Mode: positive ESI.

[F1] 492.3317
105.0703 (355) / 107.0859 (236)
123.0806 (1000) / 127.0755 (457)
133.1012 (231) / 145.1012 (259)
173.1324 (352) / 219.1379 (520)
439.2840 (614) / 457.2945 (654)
Ion formula probably C28H46NO6+. This spectrum alone may not be enough to confirm it. Elutes at 637 s.
Assigned peaks: m/z 105.0703 C8H9+ | m/z 107.0859 C8H11+ | m/z 127.0755 C7H11O2+ | m/z 173.1324 C13H17+ | m/z 219.1379 C14H19O2+ | m/z 439.2840 C28H39O4+ (2 H2O + NH3 lost) | m/z 457.2945 C28H41O5+ (H2O + NH3 lost)

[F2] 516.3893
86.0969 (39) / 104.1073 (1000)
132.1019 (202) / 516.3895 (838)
[M+H]+ of C28H53NO7; a weak lead is LDGCC 18:1, CCCCCCCCC=CCCCCCCCC(=O)OCC(O)COC(OCC[N+](C)(C)C)C(=O)[O-] or something close to it. Elutes at 650 s.
Ranked candidates for C28H53NO7 [M+H]+: LDGCC 18:1, CCCCCCCCC=CCCCCCCCC(=O)OCC(O)COC(OCC[N+](C)(C)C)C(=O)[O-] 0.63 | something else 0.37
Assigned peaks: m/z 104.1073 C5H14NO+ | m/z 132.1019 C6H14NO2+ | m/z 516.3895 C28H54NO7+ precursor

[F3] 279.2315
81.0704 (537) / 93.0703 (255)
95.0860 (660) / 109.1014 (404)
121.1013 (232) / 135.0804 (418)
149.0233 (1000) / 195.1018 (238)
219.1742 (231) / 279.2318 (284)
Ion formula C18H31O2+; adduct and structure open. Class: Fatty Acyls. Elutes at 630 s.
Assigned peaks: m/z 81.0704 C6H9+ (C12H22O2 lost) | m/z 93.0703 C7H9+ (C11H22O2 lost) | m/z 95.0860 C7H11+ (C11H20O2 lost) | m/z 109.1014 C8H13+ (C10H18O2 lost) | m/z 135.0804 C9H11O+ (C9H20O lost) | m/z 219.1742 C15H23O+ (C3H8O lost) | m/z 279.2318 C18H31O2+ precursor

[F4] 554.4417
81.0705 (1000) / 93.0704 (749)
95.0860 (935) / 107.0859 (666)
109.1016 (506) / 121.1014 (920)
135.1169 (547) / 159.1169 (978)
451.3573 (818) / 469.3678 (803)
Ion formula probably C32H60NO6+. This spectrum alone may not be enough to confirm it. Elutes at 640 s.
Assigned peaks: m/z 81.0705 C6H9+ | m/z 93.0704 C7H9+ | m/z 95.0860 C7H11+ | m/z 107.0859 C8H11+ | m/z 109.1016 C8H13+ | m/z 135.1169 C10H15+ | m/z 159.1169 C12H15+ | m/z 451.3573 C31H47O2+ (CH13NO4 lost) | m/z 469.3678 C31H49O3+ (CH11NO3 lost)

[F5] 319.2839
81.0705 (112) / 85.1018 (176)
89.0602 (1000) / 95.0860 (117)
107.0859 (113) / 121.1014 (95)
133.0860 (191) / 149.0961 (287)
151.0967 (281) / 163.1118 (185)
Likely formula C18H38O4 ([M+H]+, ion C18H39O4+). A better scan would help confirm this. Elutes at 652 s.
Ranked candidates for C18H38O4 [M+H]+: Triethylene Glycol Monododecyl Ether, CCCCCCCCCCCCOCCOCCOCCO 0.13 | something else 0.87
Assigned peaks: m/z 81.0705 C6H9+ | m/z 85.1018 C6H13+ | m/z 95.0860 C7H11+ | m/z 107.0859 C8H11+ | m/z 151.0967 C6H15O4+ (C12H24 lost)

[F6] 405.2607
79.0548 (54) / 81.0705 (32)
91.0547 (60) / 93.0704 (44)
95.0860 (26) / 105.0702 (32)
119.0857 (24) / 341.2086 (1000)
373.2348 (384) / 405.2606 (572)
Likely formula C22H38O5 ([M+Na]+, ion C22H38NaO5+). Elutes at 631 s.
Ranked candidates for C22H38O5 [M+Na]+: CCCCCC(C=CC1C(OC)CC(O)C1CC=CCCCC(=O)O)OC 0.15 | COC1(C=CCCCCCCO)CCCC1(CC=CCCCC(=O)O)OC 0.09 | COC1CCC(CC=CCCCC(=O)O)(OC)C1C=CCCCCCCO 0.04 | something else 0.72
Assigned peaks: m/z 79.0548 C6H7+ | m/z 91.0547 C7H7+ | m/z 93.0704 C7H9+ | m/z 373.2348 C21H34NaO4+ (CH4O lost) | m/z 405.2606 C22H38NaO5+ precursor

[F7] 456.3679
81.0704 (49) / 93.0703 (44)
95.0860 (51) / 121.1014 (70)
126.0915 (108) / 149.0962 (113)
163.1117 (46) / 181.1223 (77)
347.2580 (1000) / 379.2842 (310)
Ion formula C26H50NO5+; adduct and structure open. A better scan would help confirm this. Much of the strong signal is not assigned to this ion. Elutes at 653 s.

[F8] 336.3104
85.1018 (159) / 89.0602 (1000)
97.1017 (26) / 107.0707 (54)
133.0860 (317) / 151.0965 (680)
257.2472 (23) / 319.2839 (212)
Likely Triethylene Glycol Monododecyl Ether, CCCCCCCCCCCCOCCOCCOCCO or a close isomer (C18H38O4, [M+NH4]+). Class: Organooxygen compounds. Elutes at 652 s.
Ranked candidates for C18H38O4 [M+NH4]+: Triethylene Glycol Monododecyl Ether, CCCCCCCCCCCCOCCOCCOCCO 0.72 | 2-[2-[2-(10-methylundecoxy)ethoxy]ethoxy]ethanol, CC(C)CCCCCCCCCOCCOCCOCCO 0.06 | 2-[2-[2-(3-methylundecoxy)ethoxy]ethoxy]ethanol, CCCCCCCCC(C)CCOCCOCCOCCO 0.05 | 2-[2-[2-(9-methylundecoxy)ethoxy]ethoxy]ethanol, CCC(C)CCCCCCCCOCCOCCOCCO 0.04 | 2-[2-[2-(5-methylundecoxy)ethoxy]ethoxy]ethanol, CCCCCCC(C)CCCCOCCOCCOCCO 0.03 | something else 0.10
Assigned peaks: m/z 85.1018 C6H13+ | m/z 107.0707 C4H11O3+ | m/z 151.0965 C6H15O4+ (C12H27N lost) | m/z 319.2839 C18H39O4+ (NH3 lost)

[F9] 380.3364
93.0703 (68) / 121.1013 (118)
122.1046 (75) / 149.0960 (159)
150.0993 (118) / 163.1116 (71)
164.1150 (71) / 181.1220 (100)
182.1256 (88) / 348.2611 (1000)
Ion formula C20H46NO5+; adduct and structure open. A better scan would help confirm this. Much of the strong signal is not assigned to this ion. Elutes at 653 s.

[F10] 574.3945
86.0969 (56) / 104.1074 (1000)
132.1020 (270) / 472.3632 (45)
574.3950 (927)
Formula candidates: C30H56NO9+, score 0.85. If C30H56NO9+: peaks explained: 472.3632 C26H50NO6+, 132.1020 C6H14NO2+, 104.1074 C5H14NO+, 86.0969 C5H12N+. Elutes at 637 s.

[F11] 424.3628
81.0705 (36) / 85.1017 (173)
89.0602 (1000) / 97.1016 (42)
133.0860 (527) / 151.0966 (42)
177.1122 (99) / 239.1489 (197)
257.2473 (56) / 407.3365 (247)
Likely Laureth-5, CCCCCCCCCCCCOCCOCCOCCOCCOCCO or a close isomer (C22H46O6, [M+NH4]+). Class: Organooxygen compounds. Elutes at 649 s.
Ranked candidates for C22H46O6 [M+NH4]+: Laureth-5, CCCCCCCCCCCCOCCOCCOCCOCCOCCO 0.81 | something else 0.19
Assigned peaks: m/z 85.1017 C6H13+ | m/z 97.1016 C7H13+ | m/z 151.0966 C6H15O4+ | m/z 239.1489 C10H23O6+ (C12H27N lost) | m/z 407.3365 C22H47O6+ (NH3 lost)

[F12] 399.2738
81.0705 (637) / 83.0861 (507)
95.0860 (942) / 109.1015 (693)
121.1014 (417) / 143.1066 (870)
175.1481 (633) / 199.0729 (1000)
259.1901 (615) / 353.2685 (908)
Likely formula C22H38O6 ([M+H]+, ion C22H39O6+). Elutes at 628 s.
Assigned peaks: m/z 81.0705 C6H9+ | m/z 83.0861 C6H11+ | m/z 95.0860 C7H11+ | m/z 109.1015 C8H13+ | m/z 143.1066 C8H15O2+ | m/z 175.1481 C13H19+ | m/z 259.1901 C14H27O4+ (C8H12O2 lost) | m/z 353.2685 C21H37O4+ (CH2O2 lost)

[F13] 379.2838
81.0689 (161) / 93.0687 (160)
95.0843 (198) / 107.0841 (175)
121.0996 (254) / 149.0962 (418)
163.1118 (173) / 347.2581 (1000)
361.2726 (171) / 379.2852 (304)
Ion formula C23H39O4+; adduct and structure open. A better scan would help confirm this. Elutes at 632 s.

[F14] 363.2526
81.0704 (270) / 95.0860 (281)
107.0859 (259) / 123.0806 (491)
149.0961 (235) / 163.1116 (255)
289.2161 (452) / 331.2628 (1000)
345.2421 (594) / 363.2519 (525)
Ion formula C22H35O4+; adduct and structure open. Elutes at 647 s.
Assigned peaks: m/z 81.0704 C6H9+ | m/z 95.0860 C7H11+ | m/z 107.0859 C8H11+ | m/z 149.0961 C10H13O+ | m/z 163.1116 C11H15O+ | m/z 289.2161 C19H29O2+ (C3H6O2 lost) | m/z 345.2421 C22H33O3+ (H2O lost) | m/z 363.2519 C22H35O4+ precursor

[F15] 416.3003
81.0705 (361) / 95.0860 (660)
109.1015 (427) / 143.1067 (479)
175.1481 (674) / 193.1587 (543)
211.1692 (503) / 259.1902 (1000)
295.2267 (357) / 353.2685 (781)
Likely formula C22H38O6 ([M+NH4]+, ion C22H42NO6+). Elutes at 631 s.
Assigned peaks: m/z 81.0705 C6H9+ | m/z 95.0860 C7H11+ | m/z 109.1015 C8H13+ | m/z 143.1067 C8H15O2+ | m/z 175.1481 C13H19+ | m/z 193.1587 C13H21O+ | m/z 211.1692 C13H23O2+ | m/z 259.1902 C14H27O4+ (C8H15NO2 lost) | m/z 295.2267 C18H31O3+ (C4H11NO3 lost) | m/z 353.2685 C21H37O4+ (CH5NO2 lost)

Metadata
Source given for the study: environmental samples
Acquired on: Q Exactive
Extract: PPL solid-phase extraction
Setting: sea foam
Material: seawater dissolved organic matter
Dataset: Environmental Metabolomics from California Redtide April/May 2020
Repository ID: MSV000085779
